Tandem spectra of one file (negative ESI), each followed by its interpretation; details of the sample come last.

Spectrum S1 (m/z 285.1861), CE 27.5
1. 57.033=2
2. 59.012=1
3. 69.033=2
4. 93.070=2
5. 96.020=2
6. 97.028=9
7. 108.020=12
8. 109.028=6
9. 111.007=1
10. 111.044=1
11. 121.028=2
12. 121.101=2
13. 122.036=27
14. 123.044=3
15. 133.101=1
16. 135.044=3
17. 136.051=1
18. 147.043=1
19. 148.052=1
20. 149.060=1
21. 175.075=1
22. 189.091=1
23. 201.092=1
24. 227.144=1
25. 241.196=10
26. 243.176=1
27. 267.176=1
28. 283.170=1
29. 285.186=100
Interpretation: C19H25O2-; most likely C19H26O2 as [M-H]-. No structure assigned.

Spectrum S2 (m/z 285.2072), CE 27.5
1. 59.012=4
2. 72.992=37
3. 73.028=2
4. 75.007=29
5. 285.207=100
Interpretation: Tentative composition C16H29O4-.

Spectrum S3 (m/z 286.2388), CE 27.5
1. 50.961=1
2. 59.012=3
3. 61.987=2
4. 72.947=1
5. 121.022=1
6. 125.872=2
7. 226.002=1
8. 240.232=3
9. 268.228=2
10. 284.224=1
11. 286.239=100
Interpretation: Ion formula C16H32NO3-; adduct and structure open.

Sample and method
Study organism: Marchantia polymorpha
Instrument: Q Exactive
Project: Reference metabolome of Marchantia polymorpha, several tissues, redundant spectra removed
